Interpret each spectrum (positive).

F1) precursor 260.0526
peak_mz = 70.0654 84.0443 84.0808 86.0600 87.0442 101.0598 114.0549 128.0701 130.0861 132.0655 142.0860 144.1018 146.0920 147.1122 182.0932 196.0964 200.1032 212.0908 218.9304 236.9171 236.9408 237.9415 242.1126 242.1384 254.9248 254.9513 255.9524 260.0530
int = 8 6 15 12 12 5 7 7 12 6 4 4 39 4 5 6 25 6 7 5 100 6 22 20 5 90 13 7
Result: Best ion formula, uncertain: C6H15NO8P+. This spectrum alone may not be enough to confirm it. Some main peaks are unassigned, so the spectrum may be mixed. Retention time: 18 s.

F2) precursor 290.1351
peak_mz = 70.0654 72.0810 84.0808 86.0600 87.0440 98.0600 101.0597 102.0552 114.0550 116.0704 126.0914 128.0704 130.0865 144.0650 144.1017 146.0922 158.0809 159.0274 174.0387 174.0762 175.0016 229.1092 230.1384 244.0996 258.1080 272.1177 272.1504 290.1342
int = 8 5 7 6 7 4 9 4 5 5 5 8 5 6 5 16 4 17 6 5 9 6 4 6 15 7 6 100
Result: Losses from the precursor: CH4O to 258.1080. Fragments with one fitting formula: 174.0762 C7H12NO4+, 158.0809 C7H12NO3+, 146.0922 C5H12N3O2+, 144.1017 C7H14NO2+, 144.0650 C6H10NO3+, 130.0865 C6H12NO2+, 128.0704 C6H10NO2+, 126.0914 C7H12NO+, 116.0704 C5H10NO2+, 114.0550 C5H8NO2+, 102.0552 C4H8NO2+, 101.0597 C5H9O2+, 98.0600 C5H8NO+, 87.0440 C4H7O2+, 86.0600 C4H8NO+, 84.0808 C5H10N+, 72.0810 C4H10N+, 70.0654 C4H8N+. Often a marker: 84.0808 (lysine or pipecolate immonium), 70.0654 (proline immonium); isomers are possible. Retention time: 22 s.

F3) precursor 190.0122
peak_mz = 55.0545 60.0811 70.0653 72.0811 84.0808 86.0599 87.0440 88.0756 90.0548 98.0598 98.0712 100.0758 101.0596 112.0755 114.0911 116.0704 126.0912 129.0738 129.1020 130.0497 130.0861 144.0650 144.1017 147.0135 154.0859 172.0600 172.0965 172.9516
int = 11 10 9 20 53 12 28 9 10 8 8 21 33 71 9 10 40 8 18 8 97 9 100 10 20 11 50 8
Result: Not annotated. Retention time: 18 s.

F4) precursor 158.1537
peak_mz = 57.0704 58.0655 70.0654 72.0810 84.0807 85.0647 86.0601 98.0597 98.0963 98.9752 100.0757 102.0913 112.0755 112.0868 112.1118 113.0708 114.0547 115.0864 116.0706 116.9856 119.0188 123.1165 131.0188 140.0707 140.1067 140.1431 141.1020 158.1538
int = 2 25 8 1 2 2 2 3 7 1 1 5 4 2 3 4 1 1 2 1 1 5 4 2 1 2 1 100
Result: Tentatively 2,2,6,6-Tetramethyl-4-piperidinol, CC1(C)CC(O)CC(C)(C)N1 (C9H19NO, [M+H]+). Estimated probability 0.65. Retention time: 18 s.
Peak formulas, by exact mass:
158.1538 C9H20NO+ precursor
140.1431 C9H18N+
123.1165 C9H15+
112.1118 C7H14N+
102.0913 C5H12NO+
100.0757 C5H10NO+
98.0963 C6H12N+
86.0601 C4H8NO+
85.0647 C5H9O+
84.0807 C5H10N+
72.0810 C4H10N+
70.0654 C4H8N+
58.0655 C3H8N+
57.0704 C4H9+
Candidates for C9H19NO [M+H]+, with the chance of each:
2,2,6,6-Tetramethyl-4-piperidinol, CC1(C)CC(O)CC(C)(C)N1 0.65
other 0.35

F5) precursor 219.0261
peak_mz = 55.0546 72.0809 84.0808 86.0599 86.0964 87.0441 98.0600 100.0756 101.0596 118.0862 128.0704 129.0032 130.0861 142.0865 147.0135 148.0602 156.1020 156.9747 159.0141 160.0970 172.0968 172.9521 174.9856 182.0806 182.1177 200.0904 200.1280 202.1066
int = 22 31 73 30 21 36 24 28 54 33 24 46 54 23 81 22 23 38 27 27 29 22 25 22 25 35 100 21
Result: Fragments with one fitting formula: 86.0599 C4H8NO+. Retention time: 18 s.

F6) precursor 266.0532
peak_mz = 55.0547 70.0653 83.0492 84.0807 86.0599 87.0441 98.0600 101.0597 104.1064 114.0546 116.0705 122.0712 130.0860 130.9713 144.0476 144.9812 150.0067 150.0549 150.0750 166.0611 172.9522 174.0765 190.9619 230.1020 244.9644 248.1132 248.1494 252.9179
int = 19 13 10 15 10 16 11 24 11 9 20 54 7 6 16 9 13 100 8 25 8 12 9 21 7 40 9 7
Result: Tentatively Deoxycytidine, N=c1ccn(C2CC(O)C(CO)O2)c(O)n1 (C9H13N3O4, [M+K]+). A better scan would help confirm this. Estimated probability 0.55. Retention time: 18 s.
Peak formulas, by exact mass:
174.0765 C7H12NO4+
166.0611 C7H8N3O2+
150.0750 C5H12NO4+
150.0549 C8H8NO2+
150.0067 C4H5KN3O+
130.0860 C6H12NO2+
122.0712 C6H8N3+
116.0705 C5H10NO2+
114.0546 C5H8NO2+
101.0597 C5H9O2+
98.0600 C5H8NO+
87.0441 C4H7O2+
86.0599 C4H8NO+
84.0807 C5H10N+
83.0492 C5H7O+
70.0653 C4H8N+
55.0547 C4H7+
Candidates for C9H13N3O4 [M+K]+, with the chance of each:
Deoxycytidine, N=c1ccn(C2CC(O)C(CO)O2)c(O)n1 0.55
other 0.45

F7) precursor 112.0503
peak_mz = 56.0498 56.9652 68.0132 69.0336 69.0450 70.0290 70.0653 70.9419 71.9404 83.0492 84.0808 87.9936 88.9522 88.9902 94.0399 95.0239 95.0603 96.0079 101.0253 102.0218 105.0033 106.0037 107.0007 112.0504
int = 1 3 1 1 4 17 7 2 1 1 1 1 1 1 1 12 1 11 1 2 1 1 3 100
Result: C4H6N3O+; most likely C4H5N3O as [M+H]+. No structure assigned. A better scan would help confirm this. Estimated probability 0.93. Retention time: 20 s.
Peak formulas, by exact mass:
112.0504 C4H6N3O+ precursor
95.0239 C4H3N2O+
94.0399 C4H4N3+
70.0290 C3H4NO+
69.0450 C3H5N2+
Candidates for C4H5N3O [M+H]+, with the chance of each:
Cytosine, N=c1ccnc(O)[nH]1 0.34
Isocytosine, Nc1nc(=O)cc[nH]1 0.12
1,3-dihydro-1,3,5-triazepin-2-one, O=C1NC=CN=CN1 0.04
other 0.50

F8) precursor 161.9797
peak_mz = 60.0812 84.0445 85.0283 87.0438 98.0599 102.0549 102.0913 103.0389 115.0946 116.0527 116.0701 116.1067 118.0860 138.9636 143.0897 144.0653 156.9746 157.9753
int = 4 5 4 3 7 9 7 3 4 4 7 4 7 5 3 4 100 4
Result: Unknown. Retention time: 21 s.

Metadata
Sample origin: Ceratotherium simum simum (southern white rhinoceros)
Instrument: Q Exactive
Study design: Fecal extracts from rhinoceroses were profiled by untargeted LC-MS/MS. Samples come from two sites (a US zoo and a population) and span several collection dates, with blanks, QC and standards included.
Sex: female
Setting: zoo
Health: healthy
Method: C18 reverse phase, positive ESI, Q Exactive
Material: feces
Latitude and longitude as deposited: 32.88 N, 117.23 W
Extract: methanol-water (1:1)
Title: SD Zoo - Rhino fecal samples 2019
Keywords: Rhino, fecal
